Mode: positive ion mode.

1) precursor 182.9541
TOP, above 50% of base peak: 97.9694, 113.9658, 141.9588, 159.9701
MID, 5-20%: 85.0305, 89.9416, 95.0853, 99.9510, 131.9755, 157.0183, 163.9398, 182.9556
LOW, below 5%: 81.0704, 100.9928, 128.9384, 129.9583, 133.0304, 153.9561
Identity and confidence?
Likely inorganic or metal-containing ion. (p = 0.80). RT 1.2 min.

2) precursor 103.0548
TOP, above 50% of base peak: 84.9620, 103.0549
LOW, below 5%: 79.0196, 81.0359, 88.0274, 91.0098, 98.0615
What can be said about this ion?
Composition C8H7+; not identified further. Possibly formed in the source. Much of the strong signal is not assigned to this ion. RT 1.2 min.

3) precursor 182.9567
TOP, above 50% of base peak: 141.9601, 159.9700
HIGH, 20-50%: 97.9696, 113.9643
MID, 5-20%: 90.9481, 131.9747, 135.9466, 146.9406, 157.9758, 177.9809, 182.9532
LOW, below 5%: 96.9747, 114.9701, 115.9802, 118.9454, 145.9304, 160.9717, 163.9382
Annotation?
Likely inorganic or metal-containing ion. (p = 0.80). RT 1.3 min.

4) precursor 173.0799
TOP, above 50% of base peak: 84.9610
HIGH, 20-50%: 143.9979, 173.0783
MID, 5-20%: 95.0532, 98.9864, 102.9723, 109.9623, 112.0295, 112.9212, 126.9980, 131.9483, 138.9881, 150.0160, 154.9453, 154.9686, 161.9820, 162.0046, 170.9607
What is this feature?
Likely inorganic or metal-containing ion. A better scan would help confirm this. (p = 0.78). RT 1.3 min.

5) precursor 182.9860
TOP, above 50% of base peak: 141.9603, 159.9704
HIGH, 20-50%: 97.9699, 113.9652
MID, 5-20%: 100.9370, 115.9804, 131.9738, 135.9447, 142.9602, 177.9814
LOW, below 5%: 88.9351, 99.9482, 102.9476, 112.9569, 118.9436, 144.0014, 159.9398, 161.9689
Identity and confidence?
Likely inorganic or metal-containing ion. (p = 0.80). RT 1.3 min.

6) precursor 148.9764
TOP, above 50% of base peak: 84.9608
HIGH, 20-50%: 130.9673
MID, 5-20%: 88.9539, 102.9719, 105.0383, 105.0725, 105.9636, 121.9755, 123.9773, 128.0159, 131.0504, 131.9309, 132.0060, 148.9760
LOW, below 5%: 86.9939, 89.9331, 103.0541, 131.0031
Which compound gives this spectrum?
Likely iron adduct ion: FeC2H7NO3+. (p = 0.96). RT 1.3 min.

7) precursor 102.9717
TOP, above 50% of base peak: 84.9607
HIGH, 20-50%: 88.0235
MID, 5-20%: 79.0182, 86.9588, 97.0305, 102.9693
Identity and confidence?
Likely inorganic or metal-containing ion. A better scan would help confirm this. (p = 0.78). RT 1.3 min.

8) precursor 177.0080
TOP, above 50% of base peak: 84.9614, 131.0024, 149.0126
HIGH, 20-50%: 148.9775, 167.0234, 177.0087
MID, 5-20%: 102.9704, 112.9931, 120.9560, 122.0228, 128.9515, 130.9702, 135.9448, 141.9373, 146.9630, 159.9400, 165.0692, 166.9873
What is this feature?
Likely iron adduct ion: FeC4H11NO3+. (p = 0.80). RT 1.3 min.

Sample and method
Organism or sample type: Mus musculus
Instrument: maXis 4G
Preparation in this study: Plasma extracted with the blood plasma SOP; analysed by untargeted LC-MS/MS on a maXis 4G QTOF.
Group: specific-pathogen-free mouse
Title: Nobel twin study blood plasma
Repository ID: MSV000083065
